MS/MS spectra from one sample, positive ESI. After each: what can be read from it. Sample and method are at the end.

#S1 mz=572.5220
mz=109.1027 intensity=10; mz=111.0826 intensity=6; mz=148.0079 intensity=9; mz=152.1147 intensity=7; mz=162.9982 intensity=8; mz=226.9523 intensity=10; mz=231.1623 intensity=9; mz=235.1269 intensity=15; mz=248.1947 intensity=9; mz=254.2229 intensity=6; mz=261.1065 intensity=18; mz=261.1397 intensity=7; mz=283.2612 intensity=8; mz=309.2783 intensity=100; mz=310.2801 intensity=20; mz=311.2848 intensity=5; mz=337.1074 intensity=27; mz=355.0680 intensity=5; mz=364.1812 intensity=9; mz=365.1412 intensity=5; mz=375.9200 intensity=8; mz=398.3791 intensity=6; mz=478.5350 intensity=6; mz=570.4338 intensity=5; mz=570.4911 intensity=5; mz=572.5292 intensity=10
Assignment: Tentative composition C34H70NO5+. tR 12.6 min.

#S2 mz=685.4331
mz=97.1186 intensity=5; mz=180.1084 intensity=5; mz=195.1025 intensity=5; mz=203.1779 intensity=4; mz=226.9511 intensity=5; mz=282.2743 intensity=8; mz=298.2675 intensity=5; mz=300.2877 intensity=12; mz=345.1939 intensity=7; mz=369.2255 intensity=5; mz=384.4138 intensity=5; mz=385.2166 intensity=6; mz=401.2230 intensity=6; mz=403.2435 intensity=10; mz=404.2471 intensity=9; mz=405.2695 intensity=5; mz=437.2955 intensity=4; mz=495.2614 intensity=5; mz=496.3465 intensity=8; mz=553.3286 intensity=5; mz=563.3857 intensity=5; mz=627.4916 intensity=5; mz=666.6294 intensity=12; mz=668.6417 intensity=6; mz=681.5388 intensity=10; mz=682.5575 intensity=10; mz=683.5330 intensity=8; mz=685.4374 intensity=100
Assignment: Ion formula C42H63NaO4P+; adduct and structure open. This ion alone may not settle the call. tR 12.6 min.

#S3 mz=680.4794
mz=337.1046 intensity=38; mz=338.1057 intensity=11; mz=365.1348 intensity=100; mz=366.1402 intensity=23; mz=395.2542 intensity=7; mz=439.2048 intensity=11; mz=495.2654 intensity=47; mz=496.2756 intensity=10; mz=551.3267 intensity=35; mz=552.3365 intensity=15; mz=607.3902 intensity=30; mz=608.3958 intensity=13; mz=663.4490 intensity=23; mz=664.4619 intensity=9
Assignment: Tentative composition C42H67NO4P+. This scan alone may not settle the call. tR 12.6 min.

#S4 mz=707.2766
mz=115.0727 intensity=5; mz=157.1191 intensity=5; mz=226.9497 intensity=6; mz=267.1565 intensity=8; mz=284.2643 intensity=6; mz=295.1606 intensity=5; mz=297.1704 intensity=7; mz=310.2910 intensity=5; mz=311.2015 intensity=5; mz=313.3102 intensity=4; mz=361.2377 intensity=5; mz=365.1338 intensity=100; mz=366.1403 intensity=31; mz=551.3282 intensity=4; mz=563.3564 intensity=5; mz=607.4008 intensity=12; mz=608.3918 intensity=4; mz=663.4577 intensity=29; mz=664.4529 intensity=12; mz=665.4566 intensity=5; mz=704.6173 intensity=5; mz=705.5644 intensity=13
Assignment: Tentative composition C40H44NaO10+. This scan alone may not settle the call. tR 12.6 min.
Annotated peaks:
  m/z 267.1565 C13H24NaO4+
  m/z 361.2377 C22H33O4+
  m/z 365.1338 C20H22NaO5+
  m/z 366.1403 C29H18+•

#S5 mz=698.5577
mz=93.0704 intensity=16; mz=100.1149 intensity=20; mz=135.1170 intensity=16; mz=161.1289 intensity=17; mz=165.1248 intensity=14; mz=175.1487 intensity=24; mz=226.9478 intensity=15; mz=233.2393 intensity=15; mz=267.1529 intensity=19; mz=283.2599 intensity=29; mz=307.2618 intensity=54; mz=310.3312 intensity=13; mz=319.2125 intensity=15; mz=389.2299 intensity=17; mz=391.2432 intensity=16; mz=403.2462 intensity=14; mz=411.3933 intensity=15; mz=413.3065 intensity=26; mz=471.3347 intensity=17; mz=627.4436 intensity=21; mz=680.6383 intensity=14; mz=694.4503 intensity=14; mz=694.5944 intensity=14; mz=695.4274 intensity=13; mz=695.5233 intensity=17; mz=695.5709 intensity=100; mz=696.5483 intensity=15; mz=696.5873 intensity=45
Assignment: Fragments with one fitting formula: 135.1170 C10H15+, 93.0704 C7H9+. No formula scored well. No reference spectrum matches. tR 12.7 min.

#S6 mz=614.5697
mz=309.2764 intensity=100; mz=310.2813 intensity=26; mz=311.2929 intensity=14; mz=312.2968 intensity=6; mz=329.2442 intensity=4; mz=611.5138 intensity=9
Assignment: Ion C37H76NO5+, likely [M+NH4]+ of C37H72O5; structure open. tR 12.8 min.
Annotated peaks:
  m/z 309.2764 C20H37O2+
  m/z 311.2929 C20H39O2+

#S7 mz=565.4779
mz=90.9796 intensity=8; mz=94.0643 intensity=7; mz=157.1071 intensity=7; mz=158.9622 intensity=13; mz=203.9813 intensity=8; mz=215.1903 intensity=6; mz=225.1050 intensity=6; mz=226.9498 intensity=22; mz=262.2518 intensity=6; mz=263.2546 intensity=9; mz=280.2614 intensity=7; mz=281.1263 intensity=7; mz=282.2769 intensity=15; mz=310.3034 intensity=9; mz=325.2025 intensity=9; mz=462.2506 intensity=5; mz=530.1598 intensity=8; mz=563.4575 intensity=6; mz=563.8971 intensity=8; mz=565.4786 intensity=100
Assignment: Tentative composition C33H66NaO5+. This ion alone may not settle the call. tR 12.8 min.

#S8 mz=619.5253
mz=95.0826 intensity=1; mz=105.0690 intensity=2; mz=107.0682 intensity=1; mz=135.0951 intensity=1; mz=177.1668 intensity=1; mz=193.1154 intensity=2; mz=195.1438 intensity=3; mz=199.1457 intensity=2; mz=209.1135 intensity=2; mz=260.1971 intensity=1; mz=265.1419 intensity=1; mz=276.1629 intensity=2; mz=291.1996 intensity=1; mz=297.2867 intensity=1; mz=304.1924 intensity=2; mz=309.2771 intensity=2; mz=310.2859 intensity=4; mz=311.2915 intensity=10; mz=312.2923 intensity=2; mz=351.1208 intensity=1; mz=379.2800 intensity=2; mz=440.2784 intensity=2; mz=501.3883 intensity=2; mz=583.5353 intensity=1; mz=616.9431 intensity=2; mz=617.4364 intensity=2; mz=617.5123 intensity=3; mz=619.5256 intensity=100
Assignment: Tentative composition C39H71O5+. This scan alone may not settle the call. tR 12.9 min.

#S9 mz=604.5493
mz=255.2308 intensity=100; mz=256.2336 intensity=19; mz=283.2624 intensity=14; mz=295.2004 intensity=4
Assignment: Tentative composition C35H74NO6+. tR 12.9 min.
Possible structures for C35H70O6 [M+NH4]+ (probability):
  CCCCCCCCCCCCCOCCOCCOCCOCCOC(=O)CCCCCCCCCCCCC (in silico), p=0.17
  something else, p=0.83
Annotated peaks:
  m/z 255.2308 C16H31O2+
  m/z 283.2624 C18H35O2+

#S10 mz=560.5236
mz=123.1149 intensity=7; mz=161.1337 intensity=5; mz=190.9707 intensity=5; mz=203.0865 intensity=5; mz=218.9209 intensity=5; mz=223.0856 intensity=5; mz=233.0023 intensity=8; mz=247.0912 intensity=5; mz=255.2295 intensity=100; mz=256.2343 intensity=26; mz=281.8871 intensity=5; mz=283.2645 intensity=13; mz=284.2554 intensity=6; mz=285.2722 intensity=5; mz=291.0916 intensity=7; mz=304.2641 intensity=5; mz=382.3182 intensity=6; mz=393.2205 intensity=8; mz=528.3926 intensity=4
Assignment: Ion formula C33H70NO5+; adduct and structure open. This scan alone may not settle the call. tR 12.9 min.

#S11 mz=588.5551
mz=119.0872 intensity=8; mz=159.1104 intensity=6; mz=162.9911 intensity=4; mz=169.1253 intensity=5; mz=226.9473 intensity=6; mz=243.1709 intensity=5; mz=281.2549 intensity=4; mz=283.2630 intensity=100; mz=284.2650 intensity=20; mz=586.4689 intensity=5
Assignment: Ion C35H74NO5+, likely [M+NH4]+ of C35H70O5; structure open. This scan alone may not settle the call. tR 12.9 min.
Possible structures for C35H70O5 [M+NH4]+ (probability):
  2-[2-(2-tridecoxyethoxy)ethoxy]ethyl hexadecanoate, CCCCCCCCCCCCCCCC(=O)OCCOCCOCCOCCCCCCCCCCCCC, p=0.42
  something else, p=0.58
Annotated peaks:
  m/z 283.2630 C18H35O2+

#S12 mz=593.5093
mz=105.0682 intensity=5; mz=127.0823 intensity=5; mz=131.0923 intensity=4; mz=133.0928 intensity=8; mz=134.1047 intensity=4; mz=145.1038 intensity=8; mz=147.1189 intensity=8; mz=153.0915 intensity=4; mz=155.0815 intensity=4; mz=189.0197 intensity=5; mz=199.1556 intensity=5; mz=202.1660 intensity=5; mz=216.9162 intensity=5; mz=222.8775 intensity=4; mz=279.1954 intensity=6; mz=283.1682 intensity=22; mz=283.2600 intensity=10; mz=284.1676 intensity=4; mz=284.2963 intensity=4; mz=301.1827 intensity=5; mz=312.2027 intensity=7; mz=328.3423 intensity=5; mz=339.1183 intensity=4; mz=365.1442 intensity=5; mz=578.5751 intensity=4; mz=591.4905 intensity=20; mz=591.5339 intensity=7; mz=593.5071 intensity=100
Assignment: Tentative composition C35H70NaO5+. This ion alone may not settle the call. tR 12.9 min.

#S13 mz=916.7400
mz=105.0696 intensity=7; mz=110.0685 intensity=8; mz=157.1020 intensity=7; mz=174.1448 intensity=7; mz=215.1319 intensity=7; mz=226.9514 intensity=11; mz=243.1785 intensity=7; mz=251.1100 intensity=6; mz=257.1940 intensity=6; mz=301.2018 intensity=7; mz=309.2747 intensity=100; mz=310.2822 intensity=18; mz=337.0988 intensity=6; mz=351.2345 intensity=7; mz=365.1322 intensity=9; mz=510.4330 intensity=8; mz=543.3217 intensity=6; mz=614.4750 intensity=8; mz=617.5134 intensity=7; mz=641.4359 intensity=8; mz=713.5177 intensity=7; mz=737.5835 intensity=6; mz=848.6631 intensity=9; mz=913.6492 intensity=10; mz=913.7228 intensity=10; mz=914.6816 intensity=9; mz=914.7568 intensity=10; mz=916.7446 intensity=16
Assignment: Tentative composition C59H98NO6+. This scan alone may not settle the call. Some main peaks are unassigned, so the spectrum may be mixed. tR 12.9 min.

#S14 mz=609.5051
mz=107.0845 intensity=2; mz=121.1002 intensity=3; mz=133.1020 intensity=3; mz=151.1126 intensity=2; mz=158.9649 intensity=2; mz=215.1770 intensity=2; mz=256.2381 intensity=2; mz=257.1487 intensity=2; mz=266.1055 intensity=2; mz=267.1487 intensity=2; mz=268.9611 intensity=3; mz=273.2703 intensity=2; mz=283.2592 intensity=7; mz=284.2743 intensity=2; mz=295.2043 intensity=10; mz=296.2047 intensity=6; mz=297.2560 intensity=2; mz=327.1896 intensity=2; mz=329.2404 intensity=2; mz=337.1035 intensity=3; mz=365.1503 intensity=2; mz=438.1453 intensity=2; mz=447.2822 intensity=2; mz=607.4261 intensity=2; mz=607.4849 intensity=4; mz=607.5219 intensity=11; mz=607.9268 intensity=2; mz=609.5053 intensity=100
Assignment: Fragments with one fitting formula: 121.1002 C9H13+, 107.0845 C8H11+. No formula scored well. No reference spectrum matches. tR 12.9 min.

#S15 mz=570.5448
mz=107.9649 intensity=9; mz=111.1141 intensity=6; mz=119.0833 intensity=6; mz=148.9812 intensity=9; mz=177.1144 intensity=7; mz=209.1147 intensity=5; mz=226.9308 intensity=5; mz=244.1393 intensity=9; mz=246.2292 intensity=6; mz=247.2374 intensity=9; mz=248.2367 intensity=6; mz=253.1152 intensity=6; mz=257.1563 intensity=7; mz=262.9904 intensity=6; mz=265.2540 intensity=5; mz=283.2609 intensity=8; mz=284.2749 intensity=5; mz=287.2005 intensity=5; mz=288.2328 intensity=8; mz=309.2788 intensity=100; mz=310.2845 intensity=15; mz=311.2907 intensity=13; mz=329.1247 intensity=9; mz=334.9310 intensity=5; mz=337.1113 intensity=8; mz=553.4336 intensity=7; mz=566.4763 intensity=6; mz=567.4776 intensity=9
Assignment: Tentative composition C35H72NO4+. tR 13.0 min.
Possible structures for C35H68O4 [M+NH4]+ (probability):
  5-heptadecanoyloxyoctadecanoic acid, CCCCCCCCCCCCCCCCC(=O)OC(CCCCCCCCCCCCC)CCCC(=O)O, p=0.04
  3-heptadecanoyloxyoctadecanoic acid, CCCCCCCCCCCCCCCCC(=O)OC(CCCCCCCCCCCCCCC)CC(=O)O, p=0.04
  4-heptadecanoyloxyoctadecanoic acid, CCCCCCCCCCCCCCCCC(=O)OC(CCCCCCCCCCCCCC)CCC(=O)O, p=0.04
  12-heptadecanoyloxyoctadecanoic acid, CCCCCCCCCCCCCCCCC(=O)OC(CCCCCC)CCCCCCCCCCC(=O)O, p=0.04
  something else, p=0.84
Annotated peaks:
  m/z 248.2367 C17H30N+
  m/z 283.2609 C18H35O2+
  m/z 309.2788 C20H37O2+

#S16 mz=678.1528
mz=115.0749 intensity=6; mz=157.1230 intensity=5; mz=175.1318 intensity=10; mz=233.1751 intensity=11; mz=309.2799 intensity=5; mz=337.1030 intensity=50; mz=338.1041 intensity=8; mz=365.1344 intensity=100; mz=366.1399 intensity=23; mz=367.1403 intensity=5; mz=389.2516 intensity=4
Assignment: Candidate ion formulas, none certain: C30H29N3NaO14+, score 0.09. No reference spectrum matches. tR 13.0 min.

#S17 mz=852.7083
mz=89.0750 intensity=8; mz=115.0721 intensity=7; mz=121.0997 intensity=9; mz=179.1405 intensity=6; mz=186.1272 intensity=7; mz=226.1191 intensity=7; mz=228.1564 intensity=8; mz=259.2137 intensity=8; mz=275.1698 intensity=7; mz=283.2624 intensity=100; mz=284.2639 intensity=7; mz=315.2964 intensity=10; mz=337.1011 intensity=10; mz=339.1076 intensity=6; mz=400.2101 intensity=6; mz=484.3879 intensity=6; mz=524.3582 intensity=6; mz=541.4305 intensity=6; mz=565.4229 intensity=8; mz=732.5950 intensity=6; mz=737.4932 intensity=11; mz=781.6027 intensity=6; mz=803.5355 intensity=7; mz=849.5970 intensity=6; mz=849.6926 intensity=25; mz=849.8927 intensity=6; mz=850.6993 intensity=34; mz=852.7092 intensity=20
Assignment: Tentative composition C54H94NO6+. tR 13.0 min.
Annotated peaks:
  m/z 186.1272 C13H16N+
  m/z 283.2624 C18H35O2+
  m/z 400.2101 C23H30NO5+
  m/z 565.4229 C37H57O4+
  m/z 852.7092 precursor

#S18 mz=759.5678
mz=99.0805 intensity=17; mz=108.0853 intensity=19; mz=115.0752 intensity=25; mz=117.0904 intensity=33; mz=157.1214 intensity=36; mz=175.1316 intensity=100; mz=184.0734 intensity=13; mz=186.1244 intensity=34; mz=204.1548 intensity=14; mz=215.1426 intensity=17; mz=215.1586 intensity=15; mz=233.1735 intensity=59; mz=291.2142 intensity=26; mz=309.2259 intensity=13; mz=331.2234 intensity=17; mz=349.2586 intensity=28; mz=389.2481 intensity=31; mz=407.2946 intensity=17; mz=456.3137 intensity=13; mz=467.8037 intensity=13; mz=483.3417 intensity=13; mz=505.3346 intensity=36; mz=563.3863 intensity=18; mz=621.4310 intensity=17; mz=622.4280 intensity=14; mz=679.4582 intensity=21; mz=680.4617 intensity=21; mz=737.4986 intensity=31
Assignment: Fragments with one fitting formula: 115.0752 C6H11O2+, 99.0805 C6H11O+. No formula scored well. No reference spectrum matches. tR 13.1 min.

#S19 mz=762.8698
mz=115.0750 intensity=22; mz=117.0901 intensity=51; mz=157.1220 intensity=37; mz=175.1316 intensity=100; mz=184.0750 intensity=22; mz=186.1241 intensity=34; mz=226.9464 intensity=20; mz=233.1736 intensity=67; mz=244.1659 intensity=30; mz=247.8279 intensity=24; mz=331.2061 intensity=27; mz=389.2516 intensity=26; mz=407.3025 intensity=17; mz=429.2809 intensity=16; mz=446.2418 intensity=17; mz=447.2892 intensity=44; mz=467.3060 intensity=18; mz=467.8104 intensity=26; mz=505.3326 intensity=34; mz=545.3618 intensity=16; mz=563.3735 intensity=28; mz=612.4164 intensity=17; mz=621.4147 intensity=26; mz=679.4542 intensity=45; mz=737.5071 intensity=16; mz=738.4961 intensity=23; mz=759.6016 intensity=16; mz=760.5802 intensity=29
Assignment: Fragments with one fitting formula: 157.1220 C9H17O2+, 115.0750 C6H11O2+. No formula scored well. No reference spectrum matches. tR 13.1 min.

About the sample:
Organism: Homo sapiens
Instrument: maXis
Study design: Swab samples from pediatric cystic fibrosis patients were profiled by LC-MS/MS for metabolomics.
Method: maXis LC-MS/MS
Clinical group: pediatric cystic fibrosis
Data set: Pediatric CF samples
